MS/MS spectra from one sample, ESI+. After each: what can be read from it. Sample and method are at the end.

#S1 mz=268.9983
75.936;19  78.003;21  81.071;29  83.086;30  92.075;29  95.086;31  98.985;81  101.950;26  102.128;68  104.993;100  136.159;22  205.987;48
Not annotated. The spectrum may be mixed. It comes off at 723 s. CE 30.

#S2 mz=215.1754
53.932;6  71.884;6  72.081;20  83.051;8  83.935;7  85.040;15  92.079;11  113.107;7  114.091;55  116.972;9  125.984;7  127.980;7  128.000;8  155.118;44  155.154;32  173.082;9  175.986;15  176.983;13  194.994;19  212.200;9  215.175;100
Tentative composition C11H23N2O2+. This spectrum alone may not be enough to confirm it. It comes off at 724 s. CE 30.

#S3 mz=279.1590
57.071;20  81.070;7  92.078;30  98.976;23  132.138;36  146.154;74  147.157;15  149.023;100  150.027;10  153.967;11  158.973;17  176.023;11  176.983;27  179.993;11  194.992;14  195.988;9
[M+H]+ of C16H22O4; a weak lead is Dibutyl phthalate, CCCCOC(=O)c1ccccc1C(=O)OCCCC or something close to it. Some main peaks are unassigned, so the spectrum may be mixed. It comes off at 724 s. CE 30.

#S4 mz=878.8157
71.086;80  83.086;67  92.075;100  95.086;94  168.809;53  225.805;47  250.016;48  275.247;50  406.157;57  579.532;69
Tentative composition C55H108NO6+. It comes off at 724 s. CE 30.

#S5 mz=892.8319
81.071;100[C6H9+]  83.086;69[C6H11+]  92.079;84  95.086;67[C7H11+]  130.969;64  135.117;66[C10H15+]  435.917;67  802.472;75
Tentative composition C56H110NO6+. Likely class: Glycerolipids. It comes off at 725 s. CE 30.

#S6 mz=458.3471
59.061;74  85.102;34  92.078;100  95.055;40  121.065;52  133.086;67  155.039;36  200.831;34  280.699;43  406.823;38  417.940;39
Tentative composition C25H48NO6+. A better scan would help confirm this. Some main peaks are unassigned, so the spectrum may be mixed. It comes off at 725 s. CE 30.

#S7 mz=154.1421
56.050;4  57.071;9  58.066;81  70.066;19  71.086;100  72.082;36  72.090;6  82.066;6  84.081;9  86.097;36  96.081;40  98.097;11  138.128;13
Composition C9H17N2+; not identified further. The selected precursor is its M+1 isotope peak. It comes off at 727 s. CE 30.

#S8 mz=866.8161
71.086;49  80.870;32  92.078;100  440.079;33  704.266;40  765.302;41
Tentative composition C54H108NO6+. Some main peaks are unassigned, so the spectrum may be mixed. It comes off at 728 s. CE 30.

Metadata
Organism or sample type: Homo sapiens
Instrument: Thermo Q Exactive Orbitrap
Material: cultured cells
Strain: mobilized peripheral blood CD34+ cells
Run details: chromatography: Reversed phase; ACQUITY UPLC HSS T3 (150 x 2.1mm,1.8um); group: mPB-CD34+
Dataset: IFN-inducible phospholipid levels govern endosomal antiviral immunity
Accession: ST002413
